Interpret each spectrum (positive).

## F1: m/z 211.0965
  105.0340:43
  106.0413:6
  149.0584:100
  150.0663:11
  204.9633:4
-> The ion is C11H15O4+. This scan alone may not settle the call. RT = 734 s

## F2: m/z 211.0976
  105.0328:25 (C7H5O+)
  149.0598:100 (C9H9O2+ loss of C2H6O2)
  150.0628:13
  169.1219:5
-> Tentatively 2-(2-Hydroxyethoxy)ethyl benzoate, O=C(OCCOCCO)c1ccccc1 (C11H14O4, [M+H]+). This scan alone may not settle the call. RT = 759 s.
Chance of each structure for C11H14O4 [M+H]+: 2-(2-Hydroxyethoxy)ethyl benzoate, O=C(OCCOCCO)c1ccccc1: 68%; other: 32%

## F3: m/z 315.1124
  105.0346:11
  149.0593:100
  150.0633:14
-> Ranked ion formulas (unconfirmed): C12H19N4O4S+, score 0.15. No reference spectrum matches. RT = 733 s

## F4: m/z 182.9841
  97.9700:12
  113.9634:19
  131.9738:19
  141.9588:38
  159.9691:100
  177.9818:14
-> Likely inorganic or metal-containing ion. RT = 746 s

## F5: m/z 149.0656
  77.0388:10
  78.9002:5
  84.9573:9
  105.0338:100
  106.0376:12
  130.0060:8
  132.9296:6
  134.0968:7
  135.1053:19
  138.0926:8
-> Formula: undetermined. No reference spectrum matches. RT = 739 s

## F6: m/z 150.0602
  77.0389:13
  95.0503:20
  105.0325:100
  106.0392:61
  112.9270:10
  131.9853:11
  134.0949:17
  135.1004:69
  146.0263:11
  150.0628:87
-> Ion formula probably C7H10NaO2+. What was isolated is the M+1 isotope of that ion. RT = 757 s

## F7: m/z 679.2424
  202.9663:5
  261.1138:4
  337.1060:36
  338.1073:18 (C17H16N5OS+)
  339.1014:5
  365.0903:4
  365.1365:100
  366.1417:33
  367.1475:4
  599.9297:4
-> C35H35N8O5S+; most likely C35H34N8O5S as [M+H]+. No structure assigned. This scan alone may not settle the call. RT = 748 s.
Chance of each structure for C35H34N8O5S [M+H]+: [C-]#[N+]C(=Cc1cc2c(s1)-c1ccc(N(C)CCOC(=O)NCc3ccc(COc4nc(N)nc5nc[nH]c45)cc3)cc1C2(C)C)C(=O)OC: 21%; COC(=O)C(C#N)=Cc1cc2c(s1)-c1ccc(N(C)CCOC(=O)NCc3ccc(COc4nc(N)nc5nc[nH]c45)cc3)cc1C2(C)C: 9%; other: 70%

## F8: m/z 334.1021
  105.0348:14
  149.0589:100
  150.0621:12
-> Ranked ion formulas (unconfirmed): C16H17FN3O2S+, score 0.18. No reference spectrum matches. RT = 742 s

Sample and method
Source: Homo sapiens
Instrument: maXis
Run details: material: feces
Project: Danone fermentation study
